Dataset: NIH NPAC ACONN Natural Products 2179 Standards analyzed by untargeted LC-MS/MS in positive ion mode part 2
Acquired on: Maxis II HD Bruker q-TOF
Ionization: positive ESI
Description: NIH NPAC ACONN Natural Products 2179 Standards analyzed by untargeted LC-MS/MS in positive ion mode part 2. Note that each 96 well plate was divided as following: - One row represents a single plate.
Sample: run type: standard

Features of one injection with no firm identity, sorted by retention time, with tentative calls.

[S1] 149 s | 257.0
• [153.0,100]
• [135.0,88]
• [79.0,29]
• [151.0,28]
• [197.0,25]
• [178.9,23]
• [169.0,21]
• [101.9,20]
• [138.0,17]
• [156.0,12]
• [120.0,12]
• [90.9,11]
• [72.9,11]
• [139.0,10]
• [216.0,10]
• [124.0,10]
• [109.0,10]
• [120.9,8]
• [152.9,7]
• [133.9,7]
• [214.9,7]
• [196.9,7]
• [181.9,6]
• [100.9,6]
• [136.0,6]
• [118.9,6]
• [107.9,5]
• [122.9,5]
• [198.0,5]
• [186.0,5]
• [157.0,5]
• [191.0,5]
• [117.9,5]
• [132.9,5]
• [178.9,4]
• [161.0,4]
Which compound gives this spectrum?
Likely inorganic or metal-containing ion. Confidence 0.80.

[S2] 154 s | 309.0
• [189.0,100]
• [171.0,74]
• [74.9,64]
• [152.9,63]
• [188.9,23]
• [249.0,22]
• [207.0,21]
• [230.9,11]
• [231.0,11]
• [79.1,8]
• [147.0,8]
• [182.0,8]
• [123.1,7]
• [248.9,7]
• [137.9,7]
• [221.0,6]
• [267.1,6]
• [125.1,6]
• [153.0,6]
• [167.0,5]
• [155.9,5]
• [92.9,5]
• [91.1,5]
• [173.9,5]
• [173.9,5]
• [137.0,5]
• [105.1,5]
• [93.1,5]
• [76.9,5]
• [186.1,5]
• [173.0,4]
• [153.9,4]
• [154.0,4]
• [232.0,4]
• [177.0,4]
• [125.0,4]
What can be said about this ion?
Likely inorganic or metal-containing ion. Confidence 0.80.

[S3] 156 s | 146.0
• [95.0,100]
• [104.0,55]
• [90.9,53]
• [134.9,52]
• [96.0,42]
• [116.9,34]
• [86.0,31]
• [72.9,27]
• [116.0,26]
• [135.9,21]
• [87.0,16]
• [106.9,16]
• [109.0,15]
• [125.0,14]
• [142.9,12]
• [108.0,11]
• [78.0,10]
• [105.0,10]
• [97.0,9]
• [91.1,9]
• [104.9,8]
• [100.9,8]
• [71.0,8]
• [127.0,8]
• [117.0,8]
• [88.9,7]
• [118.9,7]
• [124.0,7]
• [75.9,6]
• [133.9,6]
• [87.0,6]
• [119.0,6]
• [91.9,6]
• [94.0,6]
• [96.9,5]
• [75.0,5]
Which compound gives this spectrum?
Likely inorganic or metal-containing ion. This scan alone may not settle the call. Confidence 0.74.

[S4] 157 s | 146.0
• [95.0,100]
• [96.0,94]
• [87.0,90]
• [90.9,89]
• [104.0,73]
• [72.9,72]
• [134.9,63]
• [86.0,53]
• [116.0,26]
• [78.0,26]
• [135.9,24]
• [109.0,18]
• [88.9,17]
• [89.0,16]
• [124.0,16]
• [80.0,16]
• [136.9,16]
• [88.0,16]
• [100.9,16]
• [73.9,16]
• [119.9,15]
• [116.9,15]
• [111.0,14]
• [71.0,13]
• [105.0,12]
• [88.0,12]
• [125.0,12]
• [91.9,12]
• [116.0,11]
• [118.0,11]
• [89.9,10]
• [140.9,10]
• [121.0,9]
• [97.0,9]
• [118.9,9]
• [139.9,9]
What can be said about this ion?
Likely inorganic or metal-containing ion. This scan alone may not settle the call. Confidence 0.71.

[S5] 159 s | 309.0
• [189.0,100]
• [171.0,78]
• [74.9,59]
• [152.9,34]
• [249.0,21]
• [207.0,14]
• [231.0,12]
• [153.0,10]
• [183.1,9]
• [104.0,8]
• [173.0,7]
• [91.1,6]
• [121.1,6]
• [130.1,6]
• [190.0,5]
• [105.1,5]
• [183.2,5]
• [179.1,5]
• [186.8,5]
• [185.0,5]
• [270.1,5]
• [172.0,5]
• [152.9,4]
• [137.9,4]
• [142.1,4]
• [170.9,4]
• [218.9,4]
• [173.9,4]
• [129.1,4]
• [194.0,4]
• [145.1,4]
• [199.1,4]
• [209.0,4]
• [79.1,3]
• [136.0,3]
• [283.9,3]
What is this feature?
Likely inorganic or metal-containing ion. Confidence 0.80.

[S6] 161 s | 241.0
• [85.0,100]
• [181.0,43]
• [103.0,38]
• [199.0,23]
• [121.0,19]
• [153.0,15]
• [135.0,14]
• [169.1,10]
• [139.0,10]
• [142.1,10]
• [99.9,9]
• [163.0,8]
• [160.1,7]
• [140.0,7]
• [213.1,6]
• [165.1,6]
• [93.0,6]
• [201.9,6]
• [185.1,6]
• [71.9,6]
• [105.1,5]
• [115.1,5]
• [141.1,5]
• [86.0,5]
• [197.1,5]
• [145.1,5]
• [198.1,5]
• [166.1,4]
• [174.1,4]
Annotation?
Likely inorganic or metal-containing ion. Confidence 0.80.

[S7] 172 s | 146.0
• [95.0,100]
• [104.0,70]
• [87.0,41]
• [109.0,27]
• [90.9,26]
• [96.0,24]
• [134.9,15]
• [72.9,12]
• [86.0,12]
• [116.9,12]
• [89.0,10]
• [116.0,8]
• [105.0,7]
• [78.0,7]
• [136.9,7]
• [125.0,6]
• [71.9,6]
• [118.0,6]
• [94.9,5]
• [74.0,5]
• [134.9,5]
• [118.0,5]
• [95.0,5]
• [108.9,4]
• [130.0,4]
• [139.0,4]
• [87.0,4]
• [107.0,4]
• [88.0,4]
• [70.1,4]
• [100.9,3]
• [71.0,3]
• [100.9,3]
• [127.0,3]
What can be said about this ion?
Likely inorganic or metal-containing ion. This scan alone may not settle the call. Confidence 0.66.

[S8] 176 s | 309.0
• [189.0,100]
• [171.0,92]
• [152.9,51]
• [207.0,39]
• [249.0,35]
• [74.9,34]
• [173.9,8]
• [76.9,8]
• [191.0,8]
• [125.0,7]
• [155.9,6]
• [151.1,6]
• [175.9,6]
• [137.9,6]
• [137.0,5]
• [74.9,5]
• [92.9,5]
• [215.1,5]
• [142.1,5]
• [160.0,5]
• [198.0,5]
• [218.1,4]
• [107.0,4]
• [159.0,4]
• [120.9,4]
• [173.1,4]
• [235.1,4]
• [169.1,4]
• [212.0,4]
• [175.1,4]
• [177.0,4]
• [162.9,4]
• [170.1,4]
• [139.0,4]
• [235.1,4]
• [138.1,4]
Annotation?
Likely inorganic or metal-containing ion. Confidence 0.80.

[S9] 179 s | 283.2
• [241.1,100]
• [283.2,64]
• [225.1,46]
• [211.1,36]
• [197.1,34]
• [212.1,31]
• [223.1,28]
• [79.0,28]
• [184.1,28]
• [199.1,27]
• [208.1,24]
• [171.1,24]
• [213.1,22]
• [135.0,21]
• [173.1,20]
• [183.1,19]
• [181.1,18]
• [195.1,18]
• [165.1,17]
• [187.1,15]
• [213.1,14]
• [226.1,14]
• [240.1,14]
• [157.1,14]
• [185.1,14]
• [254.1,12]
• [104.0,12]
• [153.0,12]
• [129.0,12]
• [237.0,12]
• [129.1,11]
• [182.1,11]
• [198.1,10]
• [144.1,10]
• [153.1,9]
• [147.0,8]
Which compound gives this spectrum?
Tentative composition C19H23O2+. This scan alone may not settle the call. Confidence 0.78.
Structure candidates for C19H22O2 [M+H]+, most likely first: Miltirone, CC(C)C1=Cc2ccc3c(c2C(=O)C1=O)CCCC3(C)C (0.14); not listed (0.86)

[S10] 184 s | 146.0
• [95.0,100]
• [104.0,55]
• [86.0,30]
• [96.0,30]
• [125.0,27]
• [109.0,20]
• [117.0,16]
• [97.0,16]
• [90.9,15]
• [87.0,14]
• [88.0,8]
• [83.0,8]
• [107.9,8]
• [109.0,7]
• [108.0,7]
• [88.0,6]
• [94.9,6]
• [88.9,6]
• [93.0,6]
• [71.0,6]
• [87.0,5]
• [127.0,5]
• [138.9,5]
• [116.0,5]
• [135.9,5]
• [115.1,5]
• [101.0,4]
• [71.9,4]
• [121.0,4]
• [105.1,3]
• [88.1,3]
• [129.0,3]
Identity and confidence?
Likely inorganic or metal-containing ion. This scan alone may not settle the call. Confidence 0.76.

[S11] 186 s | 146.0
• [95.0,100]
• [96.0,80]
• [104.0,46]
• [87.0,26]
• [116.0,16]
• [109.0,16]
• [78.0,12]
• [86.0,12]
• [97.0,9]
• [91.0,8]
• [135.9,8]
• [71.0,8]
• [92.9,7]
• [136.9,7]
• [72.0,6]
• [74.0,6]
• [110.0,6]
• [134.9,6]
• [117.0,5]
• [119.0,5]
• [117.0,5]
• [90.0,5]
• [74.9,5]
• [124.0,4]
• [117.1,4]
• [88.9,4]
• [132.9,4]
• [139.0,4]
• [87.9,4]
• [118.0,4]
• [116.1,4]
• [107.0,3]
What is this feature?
Likely inorganic or metal-containing ion. This scan alone may not settle the call. Confidence 0.66.

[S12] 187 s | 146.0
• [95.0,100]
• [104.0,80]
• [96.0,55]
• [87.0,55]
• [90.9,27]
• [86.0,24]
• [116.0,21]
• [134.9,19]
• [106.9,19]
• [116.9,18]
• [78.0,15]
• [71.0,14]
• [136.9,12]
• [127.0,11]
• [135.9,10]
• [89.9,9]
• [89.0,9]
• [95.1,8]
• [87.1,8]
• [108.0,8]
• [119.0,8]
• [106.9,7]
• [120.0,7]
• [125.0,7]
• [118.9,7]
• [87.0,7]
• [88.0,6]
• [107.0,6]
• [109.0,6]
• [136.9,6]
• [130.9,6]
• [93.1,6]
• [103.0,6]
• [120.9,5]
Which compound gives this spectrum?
Likely inorganic or metal-containing ion. This scan alone may not settle the call. Confidence 0.71.

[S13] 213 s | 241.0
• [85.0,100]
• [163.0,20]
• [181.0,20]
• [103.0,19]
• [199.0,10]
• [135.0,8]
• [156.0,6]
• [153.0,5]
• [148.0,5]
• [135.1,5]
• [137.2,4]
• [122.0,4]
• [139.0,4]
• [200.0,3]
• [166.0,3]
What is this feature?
Likely inorganic or metal-containing ion. Confidence 0.80.

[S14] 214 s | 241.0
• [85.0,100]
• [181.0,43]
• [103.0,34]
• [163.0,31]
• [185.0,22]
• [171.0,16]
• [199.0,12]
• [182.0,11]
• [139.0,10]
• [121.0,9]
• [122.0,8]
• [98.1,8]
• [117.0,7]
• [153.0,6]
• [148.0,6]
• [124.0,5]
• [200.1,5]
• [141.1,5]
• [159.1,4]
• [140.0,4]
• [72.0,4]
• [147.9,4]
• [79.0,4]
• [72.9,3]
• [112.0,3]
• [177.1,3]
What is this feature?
Likely inorganic or metal-containing ion. Confidence 0.80.

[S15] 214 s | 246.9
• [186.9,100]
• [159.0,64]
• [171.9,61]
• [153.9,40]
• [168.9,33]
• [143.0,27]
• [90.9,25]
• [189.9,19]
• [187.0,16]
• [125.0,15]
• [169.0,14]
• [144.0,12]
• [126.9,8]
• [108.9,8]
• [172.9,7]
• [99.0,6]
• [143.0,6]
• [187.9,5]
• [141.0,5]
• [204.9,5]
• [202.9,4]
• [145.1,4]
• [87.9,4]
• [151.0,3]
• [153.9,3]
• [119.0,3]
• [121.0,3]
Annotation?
Likely inorganic or metal-containing ion. This scan alone may not settle the call. Confidence 0.55.

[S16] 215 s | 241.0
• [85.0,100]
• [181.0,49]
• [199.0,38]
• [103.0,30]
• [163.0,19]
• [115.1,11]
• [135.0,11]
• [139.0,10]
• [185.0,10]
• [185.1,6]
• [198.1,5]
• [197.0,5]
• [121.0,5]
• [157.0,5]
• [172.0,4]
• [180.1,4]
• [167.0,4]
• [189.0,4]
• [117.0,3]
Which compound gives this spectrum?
Likely inorganic or metal-containing ion. Confidence 0.80.
